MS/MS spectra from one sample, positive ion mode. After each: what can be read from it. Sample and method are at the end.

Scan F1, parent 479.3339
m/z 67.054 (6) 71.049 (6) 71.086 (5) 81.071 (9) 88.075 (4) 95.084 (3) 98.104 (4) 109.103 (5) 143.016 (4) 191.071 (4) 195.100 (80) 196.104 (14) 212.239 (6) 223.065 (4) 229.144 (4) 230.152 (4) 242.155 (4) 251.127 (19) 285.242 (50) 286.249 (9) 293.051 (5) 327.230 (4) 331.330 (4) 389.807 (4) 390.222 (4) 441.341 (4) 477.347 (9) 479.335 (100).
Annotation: C26H48NaO6+; most likely C26H48O6 as [M+Na]+. No structure assigned. RT 33.0 min.
Peaks: 479.335: precursor; 285.242: C17H33O3+; 229.144: C12H21O4+; 195.100: C9H16NaO3+; 191.071: C11H11O3+; 109.103: C8H13+; 81.071: C6H9+; 71.086: C5H11+; 71.049: C4H7O+; 67.054: C5H7+

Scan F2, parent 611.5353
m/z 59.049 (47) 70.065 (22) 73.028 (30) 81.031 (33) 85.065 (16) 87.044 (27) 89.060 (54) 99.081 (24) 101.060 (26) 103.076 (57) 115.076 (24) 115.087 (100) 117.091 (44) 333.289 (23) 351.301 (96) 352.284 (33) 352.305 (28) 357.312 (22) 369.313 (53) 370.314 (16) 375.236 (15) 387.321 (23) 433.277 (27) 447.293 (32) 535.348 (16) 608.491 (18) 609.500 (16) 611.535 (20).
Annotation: [M+H]+ of C36H70N2O5; probably NAOrn 15:0/16:0, CCCCCCCCCCCCCCC(=O)OC(CCCCCCCC)CCCCCCC(=O)NC(CCCN)C(=O)O or a near isomer. RT 31.3 min.
Peaks: 611.535: precursor; 387.321: C21H43N2O4+; 369.313: C21H41N2O3+; 357.312: C20H41N2O3+; 352.284: C21H38NO3+; 351.301: C21H39N2O2+; 333.289: C21H37N2O+; 117.091: C6H13O2+; 115.087: C5H11N2O+; 115.076: C6H11O2+; 103.076: C5H11O2+; 101.060: C5H9O2+; 99.081: C6H11O+; 87.044: C4H7O2+; 85.065: C5H9O+; 73.028: C3H5O2+; 70.065: C4H8N+; 59.049: C3H7O+
Candidates for C36H70N2O5 [M+H]+, with the chance of each: CCCCCCCCCCCCCC(=O)OC(CCCCCCCC)CCCCCCCC(=O)NC(CCCN)C(=O)O: 10%; NAOrn 15:0/16:0, CCCCCCCCCCCCCCC(=O)OC(CCCCCCCC)CCCCCCC(=O)NC(CCCN)C(=O)O: 6%; 5-amino-2-(9-decanoyloxyhenicosanoylamino)pentanoic acid, CCCCCCCCCCCCC(CCCCCCCC(=O)NC(CCCN)C(=O)O)OC(=O)CCCCCCCCC: 4%; 5-amino-2-(7-henicosanoyloxydecanoylamino)pentanoic acid, CCCCCCCCCCCCCCCCCCCCC(=O)OC(CCC)CCCCCC(=O)NC(CCCN)C(=O)O: 4%; 5-amino-2-(9-undecanoyloxyicosanoylamino)pentanoic acid, CCCCCCCCCCCC(CCCCCCCC(=O)NC(CCCN)C(=O)O)OC(=O)CCCCCCCCCC: 4%; none of these: 72%

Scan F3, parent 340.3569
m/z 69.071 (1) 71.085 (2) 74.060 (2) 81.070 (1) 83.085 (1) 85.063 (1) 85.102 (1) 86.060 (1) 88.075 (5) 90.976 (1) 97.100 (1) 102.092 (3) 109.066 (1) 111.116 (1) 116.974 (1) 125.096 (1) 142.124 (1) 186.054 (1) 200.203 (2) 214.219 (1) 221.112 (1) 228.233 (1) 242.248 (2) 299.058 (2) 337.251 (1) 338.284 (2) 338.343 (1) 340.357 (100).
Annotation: C22H46NO+; most likely C22H45NO as [M+H]+. No structure assigned. RT 32.0 min.
Peaks: 340.357: precursor; 242.248: C15H32NO+; 228.233: C14H30NO+; 214.219: C13H28NO+; 200.203: C12H26NO+; 142.124: C8H16NO+; 125.096: C8H13O+; 111.116: C8H15+; 102.092: C5H12NO+; 97.100: C7H13+; 88.075: C4H10NO+; 86.060: C4H8NO+; 85.102: C6H13+; 85.063: C5H9O+; 83.085: C6H11+; 81.070: C6H9+; 74.060: C3H8NO+; 71.085: C5H11+; 69.071: C5H9+
Candidates for C22H45NO [M+H]+, with the chance of each: Docosanamide, CCCCCCCCCCCCCCCCCCCCCC(N)=O: 38%; none of these: 62%

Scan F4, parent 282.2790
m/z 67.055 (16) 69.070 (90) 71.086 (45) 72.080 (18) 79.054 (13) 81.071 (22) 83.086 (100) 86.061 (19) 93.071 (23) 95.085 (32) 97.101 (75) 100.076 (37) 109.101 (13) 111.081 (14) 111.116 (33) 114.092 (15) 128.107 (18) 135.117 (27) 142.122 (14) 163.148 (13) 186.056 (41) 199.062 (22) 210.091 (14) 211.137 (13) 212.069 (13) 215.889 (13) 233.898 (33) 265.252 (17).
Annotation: Tentatively the lipid FA 18:1 amide (C18H35NO, [M+H]+). RT 30.5 min.
Peaks: 265.252: C18H33O+; 142.122: C8H16NO+; 135.117: C10H15+; 128.107: C7H14NO+; 114.092: C6H12NO+; 111.116: C8H15+; 111.081: C7H11O+; 109.101: C8H13+; 100.076: C5H10NO+; 97.101: C7H13+; 95.085: C7H11+; 93.071: C7H9+; 86.061: C4H8NO+; 83.086: C6H11+; 81.071: C6H9+; 79.054: C6H7+; 72.080: C4H10N+; 71.086: C5H11+; 69.070: C5H9+; 67.055: C5H7+

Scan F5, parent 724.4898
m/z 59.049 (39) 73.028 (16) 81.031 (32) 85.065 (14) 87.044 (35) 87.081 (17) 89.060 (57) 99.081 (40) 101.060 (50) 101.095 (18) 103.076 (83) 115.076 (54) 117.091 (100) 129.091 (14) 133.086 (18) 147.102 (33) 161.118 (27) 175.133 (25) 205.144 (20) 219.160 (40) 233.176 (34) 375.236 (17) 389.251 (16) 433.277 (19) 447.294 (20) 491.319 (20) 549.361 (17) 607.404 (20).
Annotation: Tentative composition C40H71NO8P+. The call may need more than this one scan. RT 29.0 min.
Peaks: 549.361: C28H54O8P+; 491.319: C25H48O7P+; 233.176: C12H25O4+; 219.160: C11H23O4+; 205.144: C10H21O4+; 175.133: C9H19O3+; 161.118: C8H17O3+; 147.102: C7H15O3+; 129.091: C7H13O2+; 117.091: C6H13O2+; 115.076: C6H11O2+; 103.076: C5H11O2+; 101.095: C6H13O+; 101.060: C5H9O2+; 99.081: C6H11O+; 87.081: C5H11O+; 87.044: C4H7O2+; 85.065: C5H9O+; 73.028: C3H5O2+; 59.049: C3H7O+
Candidates for C40H67O8P [M+NH4]+, with the chance of each: CCC=CCC=CCC=CCCCCCCCC(=O)OCC(COP(=O)(O)OC)OC(=O)CCCCCCCC=CCC=CCC=CCC: 30%; none of these: 70%

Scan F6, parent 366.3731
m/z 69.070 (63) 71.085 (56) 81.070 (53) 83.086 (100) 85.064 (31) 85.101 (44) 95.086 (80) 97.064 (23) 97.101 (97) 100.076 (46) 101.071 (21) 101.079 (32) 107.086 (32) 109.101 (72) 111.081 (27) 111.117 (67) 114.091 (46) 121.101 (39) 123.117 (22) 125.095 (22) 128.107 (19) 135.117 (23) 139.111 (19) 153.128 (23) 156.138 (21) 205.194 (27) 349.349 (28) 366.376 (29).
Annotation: Probably FA 24:1 amide, C24H47NO, as [M+H]+. RT 31.6 min.
Peaks: 366.376: precursor; 349.349: C24H45O+; 156.138: C9H18NO+; 153.128: C10H17O+; 139.111: C9H15O+; 135.117: C10H15+; 128.107: C7H14NO+; 125.095: C8H13O+; 123.117: C9H15+; 121.101: C9H13+; 114.091: C6H12NO+; 111.117: C8H15+; 111.081: C7H11O+; 109.101: C8H13+; 107.086: C8H11+; 100.076: C5H10NO+; 97.101: C7H13+; 97.064: C6H9O+; 95.086: C7H11+; 85.101: C6H13+; 85.064: C5H9O+; 83.086: C6H11+; 81.070: C6H9+; 71.085: C5H11+; 69.070: C5H9+

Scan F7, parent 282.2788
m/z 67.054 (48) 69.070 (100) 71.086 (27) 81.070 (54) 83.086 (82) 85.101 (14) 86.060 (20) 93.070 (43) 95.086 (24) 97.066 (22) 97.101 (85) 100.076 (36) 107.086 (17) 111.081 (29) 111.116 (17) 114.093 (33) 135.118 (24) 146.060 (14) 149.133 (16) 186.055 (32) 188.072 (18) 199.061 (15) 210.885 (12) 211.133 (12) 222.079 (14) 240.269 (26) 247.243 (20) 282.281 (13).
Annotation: Composition C18H36NO+; not identified further. A better scan would help confirm this. RT 30.5 min.
Peaks: 282.281: precursor; 247.243: C18H31+; 240.269: C16H34N+; 149.133: C11H17+; 135.118: C10H15+; 114.093: C6H12NO+; 111.116: C8H15+; 111.081: C7H11O+; 107.086: C8H11+; 100.076: C5H10NO+; 97.101: C7H13+; 97.066: C6H9O+; 95.086: C7H11+; 93.070: C7H9+; 86.060: C4H8NO+; 85.101: C6H13+; 83.086: C6H11+; 81.070: C6H9+; 71.086: C5H11+; 69.070: C5H9+; 67.054: C5H7+

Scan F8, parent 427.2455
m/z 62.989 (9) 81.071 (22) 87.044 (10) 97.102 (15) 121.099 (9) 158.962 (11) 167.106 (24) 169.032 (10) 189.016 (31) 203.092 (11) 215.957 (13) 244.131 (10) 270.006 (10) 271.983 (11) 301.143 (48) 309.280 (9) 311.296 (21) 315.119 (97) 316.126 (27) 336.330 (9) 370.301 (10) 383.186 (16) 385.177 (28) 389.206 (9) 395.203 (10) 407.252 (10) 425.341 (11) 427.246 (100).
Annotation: C24H36NaO5+; most likely C24H36O5 as [M+Na]+. No structure assigned. A better scan would help confirm this. RT 29.1 min.
Peaks: 427.246: precursor; 383.186: C21H28NaO5+; 315.119: C16H20NaO5+; 203.092: C9H15O5+; 189.016: C8H6NaO4+; 97.102: C7H13+; 87.044: C4H7O2+; 81.071: C6H9+
Candidates for C24H36O5 [M+Na]+, with the chance of each: 2-O-octanoyl 1-O-octyl benzene-1,2-dicarboxylate, CCCCCCCCOC(=O)c1ccccc1C(=O)OC(=O)CCCCCCC: 10%; none of these: 90%

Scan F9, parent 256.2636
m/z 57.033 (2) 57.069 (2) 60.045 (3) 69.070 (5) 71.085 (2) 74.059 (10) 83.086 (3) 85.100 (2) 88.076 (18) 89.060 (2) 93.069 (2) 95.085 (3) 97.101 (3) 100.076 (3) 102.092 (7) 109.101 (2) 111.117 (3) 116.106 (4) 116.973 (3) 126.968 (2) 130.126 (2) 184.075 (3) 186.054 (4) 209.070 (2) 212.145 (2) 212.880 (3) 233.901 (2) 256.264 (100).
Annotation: [M+H]+ of C16H33NO; probably Palmitamide, CCCCCCCCCCCCCCCC(N)=O or a near isomer. RT 30.0 min.
Peaks: 256.264: precursor; 116.106: C6H14NO+; 111.117: C8H15+; 109.101: C8H13+; 102.092: C5H12NO+; 100.076: C5H10NO+; 97.101: C7H13+; 95.085: C7H11+; 93.069: C7H9+; 88.076: C4H10NO+; 85.100: C6H13+; 83.086: C6H11+; 74.059: C3H8NO+; 71.085: C5H11+; 69.070: C5H9+; 60.045: C2H6NO+; 57.069: C4H9+; 57.033: C3H5O+
Candidates for C16H33NO [M+H]+, with the chance of each: Palmitamide, CCCCCCCCCCCCCCCC(N)=O: 77%; none of these: 23%

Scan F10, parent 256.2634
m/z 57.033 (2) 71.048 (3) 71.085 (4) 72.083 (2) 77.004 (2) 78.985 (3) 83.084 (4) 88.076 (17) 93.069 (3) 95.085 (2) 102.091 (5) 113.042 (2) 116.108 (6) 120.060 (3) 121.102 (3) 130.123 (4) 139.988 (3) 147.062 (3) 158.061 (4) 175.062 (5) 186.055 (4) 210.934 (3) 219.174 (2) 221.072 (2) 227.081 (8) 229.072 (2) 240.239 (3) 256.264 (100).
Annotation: Tentative composition C16H34NO+. RT 30.0 min.

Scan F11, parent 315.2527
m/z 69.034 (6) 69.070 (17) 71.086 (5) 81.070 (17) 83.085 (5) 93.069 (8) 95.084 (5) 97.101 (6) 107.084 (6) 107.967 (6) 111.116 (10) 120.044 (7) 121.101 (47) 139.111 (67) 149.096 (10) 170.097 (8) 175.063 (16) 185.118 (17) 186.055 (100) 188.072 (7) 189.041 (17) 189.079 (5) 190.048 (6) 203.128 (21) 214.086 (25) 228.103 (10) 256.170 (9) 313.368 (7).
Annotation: Composition C18H35O4+; not identified further. Class: Fatty Acyls. RT 29.9 min.
Peaks: 203.128: C10H19O4+; 185.118: C10H17O3+; 149.096: C10H13O+; 139.111: C9H15O+; 121.101: C9H13+; 111.116: C8H15+; 107.084: C8H11+; 97.101: C7H13+; 93.069: C7H9+; 83.085: C6H11+; 81.070: C6H9+; 71.086: C5H11+; 69.070: C5H9+; 69.034: C4H5O+
Candidates for C18H34O4 [M+H]+, with the chance of each: Dibutyl sebacate, CCCCOC(=O)CCCCCCCCC(=O)OCCCC: 34%; 10-octoxy-10-oxodecanoic acid, CCCCCCCCOC(=O)CCCCCCCCC(=O)O: 3%; none of these: 63%

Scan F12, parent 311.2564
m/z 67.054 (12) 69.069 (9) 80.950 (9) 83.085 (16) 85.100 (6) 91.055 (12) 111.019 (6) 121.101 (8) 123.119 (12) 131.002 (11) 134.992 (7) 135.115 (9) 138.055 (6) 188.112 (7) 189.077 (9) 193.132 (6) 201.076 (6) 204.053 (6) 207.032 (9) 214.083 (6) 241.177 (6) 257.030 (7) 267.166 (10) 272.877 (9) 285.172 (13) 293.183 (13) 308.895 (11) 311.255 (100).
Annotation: Tentative composition C19H35O3+. RT 27.9 min.

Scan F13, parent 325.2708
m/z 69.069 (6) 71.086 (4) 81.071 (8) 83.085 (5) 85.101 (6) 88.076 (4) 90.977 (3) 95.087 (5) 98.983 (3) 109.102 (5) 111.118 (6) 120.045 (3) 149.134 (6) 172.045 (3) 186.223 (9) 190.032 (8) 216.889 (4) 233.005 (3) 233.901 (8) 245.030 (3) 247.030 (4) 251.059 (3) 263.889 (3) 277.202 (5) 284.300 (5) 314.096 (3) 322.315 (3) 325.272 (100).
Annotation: Tentative composition C18H38NaO3+. This ion alone may not settle the call. RT 30.5 min.

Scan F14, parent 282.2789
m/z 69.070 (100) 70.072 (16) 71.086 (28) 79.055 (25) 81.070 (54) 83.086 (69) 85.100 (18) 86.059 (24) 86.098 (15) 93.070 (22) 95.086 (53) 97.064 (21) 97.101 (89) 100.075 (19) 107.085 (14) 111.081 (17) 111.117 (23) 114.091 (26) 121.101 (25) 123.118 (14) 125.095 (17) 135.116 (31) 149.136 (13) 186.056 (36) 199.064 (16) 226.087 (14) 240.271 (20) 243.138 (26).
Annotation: Composition C18H36NO+; not identified further. A better scan would help confirm this. RT 30.5 min.
Peaks: 240.271: C16H34N+; 135.116: C10H15+; 125.095: C8H13O+; 123.118: C9H15+; 121.101: C9H13+; 114.091: C6H12NO+; 111.117: C8H15+; 111.081: C7H11O+; 107.085: C8H11+; 100.075: C5H10NO+; 97.101: C7H13+; 97.064: C6H9O+; 95.086: C7H11+; 93.070: C7H9+; 86.098: C5H12N+; 86.059: C4H8NO+; 85.100: C6H13+; 83.086: C6H11+; 81.070: C6H9+; 79.055: C6H7+; 71.086: C5H11+; 69.070: C5H9+

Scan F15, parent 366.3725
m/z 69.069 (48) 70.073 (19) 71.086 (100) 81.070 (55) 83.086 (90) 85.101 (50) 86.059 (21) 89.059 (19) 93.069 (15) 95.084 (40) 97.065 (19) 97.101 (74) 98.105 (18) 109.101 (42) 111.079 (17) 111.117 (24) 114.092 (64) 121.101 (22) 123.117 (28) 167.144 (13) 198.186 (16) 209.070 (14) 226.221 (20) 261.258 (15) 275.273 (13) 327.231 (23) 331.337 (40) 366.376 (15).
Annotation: C24H48NO+; most likely C24H47NO as [M+H]+. No structure assigned. RT 31.6 min.
Peaks: 366.376: precursor; 331.337: C24H43+; 198.186: C12H24NO+; 167.144: C11H19O+; 123.117: C9H15+; 121.101: C9H13+; 114.092: C6H12NO+; 111.117: C8H15+; 111.079: C7H11O+; 109.101: C8H13+; 97.101: C7H13+; 97.065: C6H9O+; 95.084: C7H11+; 93.069: C7H9+; 86.059: C4H8NO+; 85.101: C6H13+; 83.086: C6H11+; 81.070: C6H9+; 71.086: C5H11+; 69.069: C5H9+

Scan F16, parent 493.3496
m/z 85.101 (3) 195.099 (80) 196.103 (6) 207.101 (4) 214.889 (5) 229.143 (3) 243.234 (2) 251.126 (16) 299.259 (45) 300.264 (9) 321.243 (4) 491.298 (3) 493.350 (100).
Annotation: Tentative composition C27H50NaO6+. RT 33.0 min.
Peaks: 493.350: precursor; 299.259: C18H35O3+; 195.099: C9H16NaO3+

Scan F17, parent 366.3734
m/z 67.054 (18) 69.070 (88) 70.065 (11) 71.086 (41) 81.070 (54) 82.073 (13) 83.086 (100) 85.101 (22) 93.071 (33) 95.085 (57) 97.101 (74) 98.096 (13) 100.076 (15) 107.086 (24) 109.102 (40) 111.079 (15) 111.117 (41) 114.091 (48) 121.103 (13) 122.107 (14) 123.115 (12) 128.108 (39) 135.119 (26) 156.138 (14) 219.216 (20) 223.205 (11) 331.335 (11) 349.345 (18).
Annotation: Probably FA 24:1 amide, C24H47NO, as [M+H]+. RT 31.6 min.
Peaks: 349.345: C24H45O+; 331.335: C24H43+; 223.205: C15H27O+; 156.138: C9H18NO+; 135.119: C10H15+; 128.108: C7H14NO+; 121.103: C9H13+; 114.091: C6H12NO+; 111.117: C8H15+; 111.079: C7H11O+; 109.102: C8H13+; 107.086: C8H11+; 100.076: C5H10NO+; 98.096: C6H12N+; 97.101: C7H13+; 95.085: C7H11+; 93.071: C7H9+; 85.101: C6H13+; 83.086: C6H11+; 81.070: C6H9+; 71.086: C5H11+; 70.065: C4H8N+; 69.070: C5H9+; 67.054: C5H7+

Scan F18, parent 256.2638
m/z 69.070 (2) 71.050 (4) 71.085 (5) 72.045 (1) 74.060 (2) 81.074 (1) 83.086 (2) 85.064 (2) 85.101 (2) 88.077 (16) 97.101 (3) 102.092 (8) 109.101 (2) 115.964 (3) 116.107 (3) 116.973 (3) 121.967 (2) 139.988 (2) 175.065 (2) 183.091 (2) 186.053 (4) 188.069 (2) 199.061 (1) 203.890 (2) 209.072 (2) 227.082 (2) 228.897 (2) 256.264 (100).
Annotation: [M+H]+ of C16H33NO; a weak lead is Palmitamide, CCCCCCCCCCCCCCCC(N)=O or something close to it. RT 30.0 min.
Peaks: 256.264: precursor; 116.107: C6H14NO+; 109.101: C8H13+; 102.092: C5H12NO+; 97.101: C7H13+; 88.077: C4H10NO+; 85.101: C6H13+; 85.064: C5H9O+; 83.086: C6H11+; 74.060: C3H8NO+; 72.045: C3H6NO+; 71.085: C5H11+; 71.050: C4H7O+; 69.070: C5H9+
Candidates for C16H33NO [M+H]+, with the chance of each: Palmitamide, CCCCCCCCCCCCCCCC(N)=O: 25%; none of these: 75%

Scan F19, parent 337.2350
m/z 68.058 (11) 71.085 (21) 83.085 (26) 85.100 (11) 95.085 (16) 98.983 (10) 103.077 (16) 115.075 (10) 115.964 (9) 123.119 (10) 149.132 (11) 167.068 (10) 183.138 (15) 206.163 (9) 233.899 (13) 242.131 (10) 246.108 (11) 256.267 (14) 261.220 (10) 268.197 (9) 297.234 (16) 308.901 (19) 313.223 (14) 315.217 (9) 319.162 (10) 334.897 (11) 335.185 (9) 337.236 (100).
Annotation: Tentative composition C18H34NaO4+. A better scan would help confirm this. RT 29.9 min.

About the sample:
MS platform: maXis
Run type: blank
Title: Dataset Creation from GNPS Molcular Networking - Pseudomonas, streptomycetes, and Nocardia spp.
